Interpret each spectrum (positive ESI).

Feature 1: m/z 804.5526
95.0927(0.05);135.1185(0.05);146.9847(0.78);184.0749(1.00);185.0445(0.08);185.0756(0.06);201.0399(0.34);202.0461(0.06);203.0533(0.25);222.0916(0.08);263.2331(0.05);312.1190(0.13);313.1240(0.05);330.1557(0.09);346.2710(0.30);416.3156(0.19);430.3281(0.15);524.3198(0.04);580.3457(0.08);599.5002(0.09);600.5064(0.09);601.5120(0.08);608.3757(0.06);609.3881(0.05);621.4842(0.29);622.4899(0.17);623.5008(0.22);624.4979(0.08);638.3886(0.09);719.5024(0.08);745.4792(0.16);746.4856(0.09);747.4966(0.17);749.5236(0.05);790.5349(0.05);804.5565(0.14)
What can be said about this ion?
Likely formula C46H78NO8P ([M+H]+, ion C46H79NO8P+). Likely class: Glycerophospholipids. (p = 0.75). Eluted at 8.2 min.
Annotated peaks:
135.1185: C10H15+
146.9847: C4H4O4P+
184.0749: C5H15NO4P+
185.0445: C8H9O5+
524.3198: C28H47NO6P+
580.3457: C31H51NO7P+
608.3757: C33H55NO7P+ loss of C13H24O
638.3886: C34H57NO8P+ loss of C12H22
719.5024: C42H72O7P+ loss of C4H7NO
745.4792: C43H70O8P+ loss of C3H9N
747.4966: C43H72O8P+ loss of C3H7N
804.5565: C46H79NO8P+ (precursor)

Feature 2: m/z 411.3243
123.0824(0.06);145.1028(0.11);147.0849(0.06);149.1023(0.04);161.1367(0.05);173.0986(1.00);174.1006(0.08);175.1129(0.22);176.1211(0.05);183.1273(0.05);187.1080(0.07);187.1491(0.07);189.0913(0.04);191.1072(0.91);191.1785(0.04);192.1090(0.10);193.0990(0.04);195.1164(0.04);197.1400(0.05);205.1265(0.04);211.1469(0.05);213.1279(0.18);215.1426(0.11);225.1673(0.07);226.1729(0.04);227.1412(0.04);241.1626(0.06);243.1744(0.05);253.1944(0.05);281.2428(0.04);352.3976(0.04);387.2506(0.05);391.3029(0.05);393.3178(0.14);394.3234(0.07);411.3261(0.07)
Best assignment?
The ion is C28H43O2+. A better scan would help confirm this. (p = 0.95). Eluted at 7.8 min.
Structure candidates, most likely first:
Ergosterol peroxide, CC(C)C(C)C=CC(C)C1CCC2C1(C)CCC1C23C=CC2(CC(O)CCC12C)OO3 as [M+H-H2O]+: 0.30
(6alpha,22E)-6-Hydroxy-4,7,22-ergostatrien-3-one, CC(C)C(C)C=CC(C)C1CCC2C3=CC(O)C4=CC(=O)CCC4(C)C3CCC21C as [M+H]+: 0.04
cyathisterone, CC(C)C(C)C=CC(C)C1CCC2C3=CC(=O)C4CC(=O)CCC4(C)C3CCC21C as [M+H]+: 0.04
none of these: 0.62
Annotated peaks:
145.1028: C11H13+
175.1129: C12H15O+
187.1491: C14H19+
189.0913: C12H13O2+
191.1072: C12H15O2+
213.1279: C15H17O+ loss of C13H26O
243.1744: C17H23O+ loss of C11H20O
393.3178: C28H41O+ loss of H2O
411.3261: C28H43O2+ (precursor)

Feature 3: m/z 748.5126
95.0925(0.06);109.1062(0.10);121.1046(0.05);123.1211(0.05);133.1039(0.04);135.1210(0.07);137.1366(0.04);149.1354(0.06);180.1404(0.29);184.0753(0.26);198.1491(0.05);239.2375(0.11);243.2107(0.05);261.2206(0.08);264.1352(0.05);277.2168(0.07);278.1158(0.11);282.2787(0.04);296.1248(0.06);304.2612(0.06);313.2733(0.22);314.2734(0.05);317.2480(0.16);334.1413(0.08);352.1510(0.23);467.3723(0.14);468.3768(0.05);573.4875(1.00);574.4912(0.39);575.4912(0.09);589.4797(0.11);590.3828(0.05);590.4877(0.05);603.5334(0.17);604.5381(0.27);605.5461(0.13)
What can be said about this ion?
Ion formula probably C39H75NO10P+. (p = 0.55). Eluted at 8.2 min.
Annotated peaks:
180.1404: C11H18NO+
184.0753: C5H15NO4P+
198.1491: C11H20NO2+
239.2375: C16H31O+
243.2107: C18H27+
277.2168: C18H29O2+
278.1158: C11H21NO5P+
282.2787: C18H36NO+
313.2733: C19H37O3+
317.2480: C21H33O2+
334.1413: C14H25NO6P+
573.4875: C37H65O4+ loss of C2H10NO6P
589.4797: C37H66O3P+ loss of C2H9NO7
590.3828: C30H57NO8P+ loss of C9H18O2

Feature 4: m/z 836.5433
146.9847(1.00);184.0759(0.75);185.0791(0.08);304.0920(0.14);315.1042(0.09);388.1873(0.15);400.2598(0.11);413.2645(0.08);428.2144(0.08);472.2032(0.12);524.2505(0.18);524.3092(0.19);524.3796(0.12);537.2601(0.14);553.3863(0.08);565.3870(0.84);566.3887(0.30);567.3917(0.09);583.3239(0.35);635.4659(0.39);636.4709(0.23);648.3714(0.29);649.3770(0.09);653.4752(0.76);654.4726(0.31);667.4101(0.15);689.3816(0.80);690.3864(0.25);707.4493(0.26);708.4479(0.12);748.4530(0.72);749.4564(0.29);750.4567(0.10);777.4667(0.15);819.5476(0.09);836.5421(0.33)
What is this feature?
Tentatively the lipid PC 36:4;O2 (C44H80NO10P, [M+Na]+). (p = 0.51). Eluted at 7.9 min.
Annotated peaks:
146.9847: C4H4O4P+
184.0759: C12H10NO+
315.1042: C21H15O3+
388.1873: C16H32NNaO6P+
400.2598: C19H40NNaO4P+
537.2601: C26H43NaO8P+
583.3239: C28H51NNaO8P+•
748.4530: C39H68NNaO9P+ loss of C5H12O
777.4667: C41H71NaO10P+ loss of C3H9N
836.5421: C44H80NNaO10P+ (precursor)

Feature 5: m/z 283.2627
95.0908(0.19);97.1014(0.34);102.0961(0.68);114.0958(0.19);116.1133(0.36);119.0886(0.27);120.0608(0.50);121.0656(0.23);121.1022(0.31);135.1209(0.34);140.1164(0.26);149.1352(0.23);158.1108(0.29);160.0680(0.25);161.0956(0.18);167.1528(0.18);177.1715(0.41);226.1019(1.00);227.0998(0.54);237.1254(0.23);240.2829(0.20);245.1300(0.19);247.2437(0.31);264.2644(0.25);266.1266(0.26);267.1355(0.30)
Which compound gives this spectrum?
Ion formula probably C18H35O2+. Much of the strong signal is not assigned to this ion. Eluted at 7.8 min.

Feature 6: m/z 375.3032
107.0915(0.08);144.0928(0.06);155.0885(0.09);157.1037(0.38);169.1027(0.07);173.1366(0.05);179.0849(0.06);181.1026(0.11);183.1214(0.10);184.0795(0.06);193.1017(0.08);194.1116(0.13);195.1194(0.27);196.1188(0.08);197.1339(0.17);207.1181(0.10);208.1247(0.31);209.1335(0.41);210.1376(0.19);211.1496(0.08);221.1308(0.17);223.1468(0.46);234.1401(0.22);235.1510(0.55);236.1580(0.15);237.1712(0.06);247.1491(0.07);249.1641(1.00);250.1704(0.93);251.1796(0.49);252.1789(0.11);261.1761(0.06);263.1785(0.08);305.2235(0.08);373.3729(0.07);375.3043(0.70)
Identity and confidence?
Ion formula probably C28H39+. Another ion of the same compound would help confirm this. (p = 0.50). Eluted at 8.0 min.
Annotated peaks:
169.1027: C13H13+
181.1026: C14H13+ loss of C14H26
193.1017: C15H13+ loss of C13H26
197.1339: C15H17+ loss of C13H22
207.1181: C16H15+ loss of C12H24
208.1247: C16H16+•
209.1335: C16H17+ loss of C12H22
211.1496: C16H19+ loss of C12H20
234.1401: C18H18+•
235.1510: C18H19+ loss of C10H20
236.1580: C18H20+•
247.1491: C19H19+ loss of C9H20
249.1641: C19H21+ loss of C9H18
251.1796: C19H23+ loss of C9H16
375.3043: C28H39+ (precursor)

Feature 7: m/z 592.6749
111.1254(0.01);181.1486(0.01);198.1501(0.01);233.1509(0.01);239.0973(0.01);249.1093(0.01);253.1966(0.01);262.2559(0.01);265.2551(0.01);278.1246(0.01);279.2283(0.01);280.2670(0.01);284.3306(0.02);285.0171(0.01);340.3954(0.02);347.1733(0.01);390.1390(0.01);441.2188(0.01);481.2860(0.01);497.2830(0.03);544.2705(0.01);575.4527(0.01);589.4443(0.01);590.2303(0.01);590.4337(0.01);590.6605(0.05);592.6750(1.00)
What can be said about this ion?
Ion formula probably C41H86N+. Eluted at 8.2 min.

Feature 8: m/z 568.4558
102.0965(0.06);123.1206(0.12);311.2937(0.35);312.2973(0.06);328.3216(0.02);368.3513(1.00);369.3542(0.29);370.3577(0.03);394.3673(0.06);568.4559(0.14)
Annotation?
Ion formula probably C33H62NO6+. A better scan would help confirm this. Eluted at 7.4 min.

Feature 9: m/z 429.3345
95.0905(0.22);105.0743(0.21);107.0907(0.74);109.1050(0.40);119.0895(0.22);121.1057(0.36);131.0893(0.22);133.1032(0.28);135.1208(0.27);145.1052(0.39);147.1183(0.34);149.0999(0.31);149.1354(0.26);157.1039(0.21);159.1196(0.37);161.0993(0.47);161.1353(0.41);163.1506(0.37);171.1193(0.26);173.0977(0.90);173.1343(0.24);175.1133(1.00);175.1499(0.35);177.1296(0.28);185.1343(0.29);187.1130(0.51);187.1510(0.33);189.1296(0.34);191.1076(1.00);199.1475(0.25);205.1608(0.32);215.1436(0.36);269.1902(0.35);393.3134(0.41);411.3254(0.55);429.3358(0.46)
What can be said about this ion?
Likely formula C28H44O3 ([M+H]+, ion C28H45O3+). Eluted at 8.1 min.

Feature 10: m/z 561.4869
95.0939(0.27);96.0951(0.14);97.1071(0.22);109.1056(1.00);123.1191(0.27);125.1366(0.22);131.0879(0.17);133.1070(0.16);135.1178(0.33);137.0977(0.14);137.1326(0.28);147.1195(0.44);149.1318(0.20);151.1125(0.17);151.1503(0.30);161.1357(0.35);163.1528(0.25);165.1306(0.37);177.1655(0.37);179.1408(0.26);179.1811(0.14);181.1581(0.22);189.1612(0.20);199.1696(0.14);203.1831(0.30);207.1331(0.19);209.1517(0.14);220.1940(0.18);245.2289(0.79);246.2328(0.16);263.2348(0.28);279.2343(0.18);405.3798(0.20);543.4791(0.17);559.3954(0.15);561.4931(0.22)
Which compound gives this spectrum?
The ion is C36H65O4+. Much of the strong signal is not assigned to this ion. Eluted at 7.4 min.

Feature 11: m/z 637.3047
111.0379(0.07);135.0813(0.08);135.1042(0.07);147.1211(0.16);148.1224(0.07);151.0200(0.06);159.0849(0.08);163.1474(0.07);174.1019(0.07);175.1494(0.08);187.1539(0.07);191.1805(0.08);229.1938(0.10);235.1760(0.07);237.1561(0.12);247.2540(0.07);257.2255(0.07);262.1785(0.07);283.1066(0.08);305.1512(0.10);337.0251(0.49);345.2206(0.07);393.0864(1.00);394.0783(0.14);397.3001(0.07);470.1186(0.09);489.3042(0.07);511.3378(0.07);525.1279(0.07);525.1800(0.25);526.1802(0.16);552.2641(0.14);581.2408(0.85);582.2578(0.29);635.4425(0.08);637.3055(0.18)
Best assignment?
Ion formula probably C33H51O8P2+. Another ion of the same compound would help confirm this. Eluted at 7.6 min.

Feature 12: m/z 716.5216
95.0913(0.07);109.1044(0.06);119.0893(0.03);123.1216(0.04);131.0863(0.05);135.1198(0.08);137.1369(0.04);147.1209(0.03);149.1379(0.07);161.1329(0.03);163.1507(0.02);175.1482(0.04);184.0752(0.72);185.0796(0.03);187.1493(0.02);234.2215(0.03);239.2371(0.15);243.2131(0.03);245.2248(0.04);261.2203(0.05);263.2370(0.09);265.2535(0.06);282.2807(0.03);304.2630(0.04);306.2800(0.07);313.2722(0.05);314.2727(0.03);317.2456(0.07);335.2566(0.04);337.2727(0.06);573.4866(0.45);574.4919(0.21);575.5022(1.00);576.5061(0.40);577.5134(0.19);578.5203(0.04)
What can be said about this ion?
The ion is C39H75NO8P+. Likely class: Glycerophospholipids. A better scan would help confirm this. (p = 0.97). Eluted at 8.2 min.
Annotated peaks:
131.0863: C10H11+
184.0752: C5H15NO4P+
239.2371: C16H31O+
263.2370: C18H31O+
265.2535: C18H33O+
306.2800: C20H36NO+

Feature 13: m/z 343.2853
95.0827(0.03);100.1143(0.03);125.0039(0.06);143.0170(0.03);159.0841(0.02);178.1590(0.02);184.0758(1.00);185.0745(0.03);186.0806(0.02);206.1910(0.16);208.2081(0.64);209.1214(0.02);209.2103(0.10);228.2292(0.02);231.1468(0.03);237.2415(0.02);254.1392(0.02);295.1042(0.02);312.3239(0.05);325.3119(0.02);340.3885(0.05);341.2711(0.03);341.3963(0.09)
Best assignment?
Ranked ion formulas (unconfirmed): C21H35N4+ 0.09. Eluted at 7.9 min.

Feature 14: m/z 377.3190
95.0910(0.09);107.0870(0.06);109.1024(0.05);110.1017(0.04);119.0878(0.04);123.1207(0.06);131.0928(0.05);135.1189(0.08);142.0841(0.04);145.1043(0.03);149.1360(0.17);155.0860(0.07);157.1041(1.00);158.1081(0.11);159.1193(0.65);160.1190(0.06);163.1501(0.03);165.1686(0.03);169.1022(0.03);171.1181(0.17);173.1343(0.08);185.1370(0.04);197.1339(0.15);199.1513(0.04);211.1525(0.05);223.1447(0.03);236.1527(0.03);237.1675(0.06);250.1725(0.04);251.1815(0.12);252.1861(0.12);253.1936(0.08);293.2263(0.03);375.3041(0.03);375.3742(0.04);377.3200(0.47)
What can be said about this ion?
The ion is C28H41+. A better scan would help confirm this. Much of the strong signal is not assigned to this ion. Eluted at 8.2 min.

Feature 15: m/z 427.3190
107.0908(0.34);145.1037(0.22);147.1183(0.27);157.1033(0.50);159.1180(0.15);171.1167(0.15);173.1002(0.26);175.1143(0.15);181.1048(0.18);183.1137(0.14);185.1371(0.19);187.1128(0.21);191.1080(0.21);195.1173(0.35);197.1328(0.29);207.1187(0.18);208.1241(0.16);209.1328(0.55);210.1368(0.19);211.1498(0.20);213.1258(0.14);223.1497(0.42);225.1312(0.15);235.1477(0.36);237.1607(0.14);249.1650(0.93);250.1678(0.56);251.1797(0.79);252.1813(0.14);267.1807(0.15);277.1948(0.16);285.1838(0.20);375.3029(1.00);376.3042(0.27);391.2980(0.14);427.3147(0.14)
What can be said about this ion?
The ion is C28H43O3+. A better scan would help confirm this. Much of the strong signal is not assigned to this ion. Eluted at 8.0 min.

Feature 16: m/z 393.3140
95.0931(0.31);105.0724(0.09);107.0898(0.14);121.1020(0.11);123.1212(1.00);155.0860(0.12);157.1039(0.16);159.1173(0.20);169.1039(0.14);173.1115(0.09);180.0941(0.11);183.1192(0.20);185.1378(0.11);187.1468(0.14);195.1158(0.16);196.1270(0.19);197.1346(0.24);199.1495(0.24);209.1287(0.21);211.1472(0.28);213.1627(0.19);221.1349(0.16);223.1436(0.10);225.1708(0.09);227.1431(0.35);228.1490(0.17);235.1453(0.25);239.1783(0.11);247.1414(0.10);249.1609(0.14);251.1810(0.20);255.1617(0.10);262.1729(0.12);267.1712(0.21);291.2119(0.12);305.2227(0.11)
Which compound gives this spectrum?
Ion formula probably C28H41O+. Much of the strong signal is not assigned to this ion. Eluted at 7.6 min.

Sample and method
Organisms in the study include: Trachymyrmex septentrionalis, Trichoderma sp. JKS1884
Mass spectrometer: maXis
Study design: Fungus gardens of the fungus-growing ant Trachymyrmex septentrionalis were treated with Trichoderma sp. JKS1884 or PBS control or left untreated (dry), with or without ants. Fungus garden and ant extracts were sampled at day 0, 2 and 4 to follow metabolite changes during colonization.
Treatment: Trichoderma sp. JKS1884
Time: day 4
Material: fungus garden
Extract: dichloromethane:methanol 2:1
Project: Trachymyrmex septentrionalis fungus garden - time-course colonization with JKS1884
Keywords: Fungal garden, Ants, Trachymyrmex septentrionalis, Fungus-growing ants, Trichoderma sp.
